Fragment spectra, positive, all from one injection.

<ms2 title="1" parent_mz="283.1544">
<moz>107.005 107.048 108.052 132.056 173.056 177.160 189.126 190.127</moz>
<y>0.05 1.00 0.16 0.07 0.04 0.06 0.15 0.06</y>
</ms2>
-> Tentative composition C15H23O5+. RT 4.3 min.
Fragment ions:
- 107.048 C7H7O+
- 189.126 C13H17O+ loss of C2H6O4

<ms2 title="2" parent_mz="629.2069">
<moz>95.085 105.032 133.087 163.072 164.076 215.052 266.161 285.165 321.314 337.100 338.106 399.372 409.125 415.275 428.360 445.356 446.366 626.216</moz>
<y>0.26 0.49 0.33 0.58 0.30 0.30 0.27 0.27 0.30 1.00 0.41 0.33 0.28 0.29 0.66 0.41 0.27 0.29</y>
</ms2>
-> Tentative composition C26H38NaO16+. This ion alone may not settle the call. RT 6.9 min.
Fragment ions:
- 95.085 C7H11+
- 133.087 C6H13O3+
- 163.072 C8H12NaO2+

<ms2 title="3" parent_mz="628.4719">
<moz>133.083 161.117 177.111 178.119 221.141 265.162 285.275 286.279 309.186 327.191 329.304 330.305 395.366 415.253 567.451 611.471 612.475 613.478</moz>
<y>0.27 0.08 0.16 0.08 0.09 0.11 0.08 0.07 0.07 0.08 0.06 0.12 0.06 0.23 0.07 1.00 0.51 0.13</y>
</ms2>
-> Tentative composition C34H66N3O5S+. RT 7.3 min.
Structure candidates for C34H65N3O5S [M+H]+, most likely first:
- Squalamine, CC(C)C(CCC(C)C1CCC2C3C(O)CC4CC(NCCCNCCCCN)CCC4(C)C3CCC12C)OS(=O)(=O)O 0.35
- not listed 0.65
Fragment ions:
- 161.117 C8H17O3+
- 178.119 C6H16N3O3+
- 265.162 C16H25OS+
- 285.275 C18H37O2+
- 329.304 C20H41O3+
- 395.366 C26H51S+
- 415.253 C22H39O5S+
- 567.451 C33H63N2O3S+ loss of CH3NO2

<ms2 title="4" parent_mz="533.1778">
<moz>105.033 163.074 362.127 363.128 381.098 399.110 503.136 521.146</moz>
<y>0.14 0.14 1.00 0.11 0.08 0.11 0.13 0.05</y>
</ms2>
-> Tentative composition C30H29O9+. This ion alone may not settle the call. RT 6.1 min.
Fragment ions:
- 105.033 C7H5O+
- 163.074 C10H11O2+
- 381.098 C21H17O7+
- 399.110 C21H19O8+
- 503.136 C28H23O9+ loss of C2H6

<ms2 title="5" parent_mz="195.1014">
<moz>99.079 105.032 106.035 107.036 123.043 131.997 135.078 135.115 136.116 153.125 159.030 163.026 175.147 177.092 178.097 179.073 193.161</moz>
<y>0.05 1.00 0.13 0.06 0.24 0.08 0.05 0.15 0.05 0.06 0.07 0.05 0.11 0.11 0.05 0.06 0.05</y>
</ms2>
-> C11H15O3+; most likely C11H14O3 as [M+H]+. No structure assigned. Class: Benzene and substituted derivatives. A better scan would help confirm this. RT 3.8 min.
Structure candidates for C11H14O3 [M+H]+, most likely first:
- Tert-Butyl peroxybenzoate, CC(C)(C)OOC(=O)c1ccccc1 0.10
- 3-hydroxybutyl benzoate, CC(O)CCOC(=O)c1ccccc1 0.09
- not listed 0.81
Fragment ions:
- 99.079 C6H11O+ loss of C5H4O2
- 105.032 C7H5O+ loss of C4H10O2
- 123.043 C7H7O2+ loss of C4H8O
- 135.078 C9H11O+ loss of C2H4O2
- 177.092 C11H13O2+ loss of H2O

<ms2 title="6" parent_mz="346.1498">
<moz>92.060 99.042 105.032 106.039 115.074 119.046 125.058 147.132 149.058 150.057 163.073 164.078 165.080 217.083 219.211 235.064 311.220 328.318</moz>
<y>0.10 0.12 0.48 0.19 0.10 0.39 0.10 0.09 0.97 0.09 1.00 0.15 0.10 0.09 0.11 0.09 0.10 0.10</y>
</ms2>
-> Tentative composition C16H20N5O4+. This ion alone may not settle the call. RT 5.7 min.
Fragment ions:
- 105.032 C7H5O+
- 115.074 C6H11O2+
- 125.058 C7H9O2+
- 149.058 C9H9O2+

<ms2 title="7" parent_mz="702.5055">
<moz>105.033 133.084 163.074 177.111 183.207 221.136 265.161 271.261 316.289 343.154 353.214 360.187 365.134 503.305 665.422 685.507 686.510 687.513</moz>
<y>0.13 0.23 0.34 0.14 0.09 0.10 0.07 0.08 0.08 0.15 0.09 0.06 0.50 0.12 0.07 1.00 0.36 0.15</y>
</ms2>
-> Tentative composition C38H73NO8P+. The call may need more than this one scan. RT 6.6 min.
Fragment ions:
- 105.033 C7H5O+
- 163.074 C10H11O2+
- 271.261 C17H35O2+
- 343.154 C20H23O5+
- 503.305 C26H48O7P+

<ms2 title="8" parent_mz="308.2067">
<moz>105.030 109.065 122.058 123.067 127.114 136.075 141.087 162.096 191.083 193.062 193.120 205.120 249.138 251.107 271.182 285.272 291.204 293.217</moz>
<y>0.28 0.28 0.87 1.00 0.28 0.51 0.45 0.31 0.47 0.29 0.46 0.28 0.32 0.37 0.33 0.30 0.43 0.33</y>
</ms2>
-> Tentative composition C14H30NO6+. A better scan would help confirm this. RT 3.6 min.

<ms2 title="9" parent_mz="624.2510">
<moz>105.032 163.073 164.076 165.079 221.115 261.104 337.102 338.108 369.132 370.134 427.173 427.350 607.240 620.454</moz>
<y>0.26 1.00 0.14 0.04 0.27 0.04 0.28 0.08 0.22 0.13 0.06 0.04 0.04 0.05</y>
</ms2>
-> Tentative composition C26H42NO16+. A better scan would help confirm this. RT 7.0 min.
Fragment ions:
- 105.032 C7H5O+
- 163.073 C10H11O2+
- 221.115 C13H17O3+
- 337.102 C20H17O5+
- 370.134 C13H24NO11+
- 427.173 C24H27O7+

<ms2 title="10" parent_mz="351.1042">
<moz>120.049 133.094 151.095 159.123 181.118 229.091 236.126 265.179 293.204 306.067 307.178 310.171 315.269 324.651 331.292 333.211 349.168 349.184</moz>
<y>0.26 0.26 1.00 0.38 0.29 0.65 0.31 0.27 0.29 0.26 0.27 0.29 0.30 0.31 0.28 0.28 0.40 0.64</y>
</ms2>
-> Tentative composition C16H16N4NaO4+. This ion alone may not settle the call. RT 5.7 min.

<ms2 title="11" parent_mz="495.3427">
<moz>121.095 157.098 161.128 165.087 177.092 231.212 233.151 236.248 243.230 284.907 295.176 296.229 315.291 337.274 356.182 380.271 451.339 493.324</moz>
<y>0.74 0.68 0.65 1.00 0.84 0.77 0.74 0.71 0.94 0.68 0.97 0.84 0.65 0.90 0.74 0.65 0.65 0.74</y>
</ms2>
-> Tentative composition C30H48NaO4+. This ion alone may not settle the call. RT 7.9 min.
Fragment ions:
- 165.087 C8H14NaO2+
- 177.092 C11H13O2+
- 231.212 C17H27+
- 243.230 C15H31O2+
- 337.274 C21H37O3+

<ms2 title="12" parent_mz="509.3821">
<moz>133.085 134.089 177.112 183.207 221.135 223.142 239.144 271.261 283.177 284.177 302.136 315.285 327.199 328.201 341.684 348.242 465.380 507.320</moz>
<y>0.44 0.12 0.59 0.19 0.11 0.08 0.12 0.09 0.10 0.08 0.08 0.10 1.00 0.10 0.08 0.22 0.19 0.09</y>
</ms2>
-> Tentative composition C30H53O6+. A better scan would help confirm this. RT 6.8 min.

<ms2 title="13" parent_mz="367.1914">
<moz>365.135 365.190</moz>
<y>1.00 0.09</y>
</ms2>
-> Tentative composition C21H28NaO4+. This ion alone may not settle the call. Some main peaks are unassigned, so the spectrum may be mixed. RT 3.2 min.

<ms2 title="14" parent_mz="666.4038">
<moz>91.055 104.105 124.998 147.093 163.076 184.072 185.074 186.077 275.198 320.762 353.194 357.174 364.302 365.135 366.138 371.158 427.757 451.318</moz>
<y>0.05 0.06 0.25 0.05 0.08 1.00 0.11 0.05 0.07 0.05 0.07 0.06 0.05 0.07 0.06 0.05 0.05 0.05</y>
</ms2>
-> Probably PC 24:2;O3, C32H60NO11P, as [M+H]+. A better scan would help confirm this. RT 6.4 min.
Fragment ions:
- 91.055 C7H7+
- 104.105 C5H14NO+
- 124.998 C2H6O4P+
- 163.076 C10H11O2+
- 184.072 C5H15NO4P+
- 275.198 C18H27O2+
- 353.194 C19H29O6+
- 364.302 C19H42NO5+

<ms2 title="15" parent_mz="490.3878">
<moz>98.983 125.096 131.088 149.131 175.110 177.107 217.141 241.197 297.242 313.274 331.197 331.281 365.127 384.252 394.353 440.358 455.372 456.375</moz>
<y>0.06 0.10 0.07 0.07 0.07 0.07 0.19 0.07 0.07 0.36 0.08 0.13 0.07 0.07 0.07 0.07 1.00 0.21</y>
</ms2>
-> Tentative composition C30H52NO4+. This ion alone may not settle the call. RT 7.9 min.
Fragment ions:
- 125.096 C8H13O+
- 149.131 C11H17+
- 175.110 C12H15O+
- 217.141 C11H21O4+
- 297.242 C18H33O3+
- 331.281 C19H39O4+

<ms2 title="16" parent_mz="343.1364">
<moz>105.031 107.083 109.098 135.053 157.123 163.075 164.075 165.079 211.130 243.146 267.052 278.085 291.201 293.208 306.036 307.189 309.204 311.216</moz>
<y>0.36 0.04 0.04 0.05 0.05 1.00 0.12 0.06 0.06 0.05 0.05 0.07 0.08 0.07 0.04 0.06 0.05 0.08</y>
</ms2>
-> Tentative composition C16H23O8+. This ion alone may not settle the call. RT 4.4 min.
Fragment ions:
- 105.031 C7H5O+
- 107.083 C8H11+
- 163.075 C10H11O2+
- 211.130 C12H19O3+

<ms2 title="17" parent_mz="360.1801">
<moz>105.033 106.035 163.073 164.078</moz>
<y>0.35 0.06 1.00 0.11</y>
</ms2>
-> Tentative composition C20H26NO5+. This ion alone may not settle the call. RT 6.0 min.
Fragment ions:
- 105.033 C7H5O+
- 163.073 C10H11O2+

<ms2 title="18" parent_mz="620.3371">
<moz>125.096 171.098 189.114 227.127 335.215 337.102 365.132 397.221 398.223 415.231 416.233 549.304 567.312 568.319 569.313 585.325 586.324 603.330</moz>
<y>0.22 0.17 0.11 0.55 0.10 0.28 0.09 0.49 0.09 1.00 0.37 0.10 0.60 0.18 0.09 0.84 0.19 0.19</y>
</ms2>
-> Tentative composition C30H51O13+. The selected precursor is its M+1 isotope peak. RT 5.2 min.

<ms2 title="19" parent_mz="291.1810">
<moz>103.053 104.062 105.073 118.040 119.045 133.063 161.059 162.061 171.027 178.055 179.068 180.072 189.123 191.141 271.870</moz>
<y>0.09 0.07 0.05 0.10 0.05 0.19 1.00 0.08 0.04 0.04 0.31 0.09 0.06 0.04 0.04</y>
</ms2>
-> Tentative composition C15H23N4O2+. RT 7.2 min.
Structure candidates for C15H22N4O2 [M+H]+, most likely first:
- COc1ccc(C=CC(=O)NCCCCNC(=N)N)cc1 (in silico) 0.16
- not listed 0.84
Fragment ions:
- 103.053 C8H7+
- 118.040 C6H4N3+
- 133.063 C9H9O+
- 161.059 C10H9O2+
- 191.141 C13H19O+

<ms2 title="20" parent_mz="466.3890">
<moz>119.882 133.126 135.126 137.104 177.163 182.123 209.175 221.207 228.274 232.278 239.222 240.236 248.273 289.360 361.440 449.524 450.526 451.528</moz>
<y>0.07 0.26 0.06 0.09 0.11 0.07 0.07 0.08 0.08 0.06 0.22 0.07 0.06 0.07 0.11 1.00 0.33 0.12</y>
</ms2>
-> Tentative composition C28H52NO4+. This ion alone may not settle the call. Some main peaks are unassigned, so the spectrum may be mixed. RT 7.7 min.

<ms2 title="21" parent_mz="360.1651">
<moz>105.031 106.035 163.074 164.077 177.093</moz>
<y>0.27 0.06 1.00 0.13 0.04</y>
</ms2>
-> C16H26NO8+; most likely C16H22O8 as [M+NH4]+. No structure assigned. A better scan would help confirm this. RT 4.4 min.
Fragment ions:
- 105.031 C7H5O+
- 163.074 C10H11O2+

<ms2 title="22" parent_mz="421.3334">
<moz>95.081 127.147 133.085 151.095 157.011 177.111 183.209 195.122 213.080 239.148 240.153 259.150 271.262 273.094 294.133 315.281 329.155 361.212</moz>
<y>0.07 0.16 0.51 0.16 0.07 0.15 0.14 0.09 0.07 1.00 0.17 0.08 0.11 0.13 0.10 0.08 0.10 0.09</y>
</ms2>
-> Tentative composition C26H45O4+. A better scan would help confirm this. RT 6.8 min.

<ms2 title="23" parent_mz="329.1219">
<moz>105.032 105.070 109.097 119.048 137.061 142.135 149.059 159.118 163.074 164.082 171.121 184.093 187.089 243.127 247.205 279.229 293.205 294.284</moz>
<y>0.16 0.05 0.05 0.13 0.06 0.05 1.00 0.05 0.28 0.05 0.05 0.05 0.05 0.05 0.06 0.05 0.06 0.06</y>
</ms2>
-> Tentative composition C16H17N4O4+. A better scan would help confirm this. RT 5.7 min.
Fragment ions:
- 105.032 C7H5O+
- 105.070 C8H9+
- 119.048 C8H7O+
- 149.059 C9H9O2+
- 159.118 C12H15+
- 163.074 C10H11O2+

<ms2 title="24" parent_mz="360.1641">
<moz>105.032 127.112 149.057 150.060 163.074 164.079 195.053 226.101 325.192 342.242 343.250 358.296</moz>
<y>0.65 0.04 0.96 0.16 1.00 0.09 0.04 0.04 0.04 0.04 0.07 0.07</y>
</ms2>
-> Tentative composition C16H26NO8+. RT 5.4 min.
Fragment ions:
- 105.032 C7H5O+
- 127.112 C8H15O+
- 149.057 C9H9O2+
- 163.074 C10H11O2+

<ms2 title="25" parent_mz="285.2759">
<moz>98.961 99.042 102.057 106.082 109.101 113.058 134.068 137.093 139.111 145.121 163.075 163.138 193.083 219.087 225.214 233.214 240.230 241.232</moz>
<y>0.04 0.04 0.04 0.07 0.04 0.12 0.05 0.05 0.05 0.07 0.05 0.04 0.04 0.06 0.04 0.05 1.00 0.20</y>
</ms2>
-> Tentative composition C18H37O2+. A better scan would help confirm this. RT 4.5 min.

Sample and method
Source: Homo sapiens
Instrument: maXis
Material: skin swab
Title: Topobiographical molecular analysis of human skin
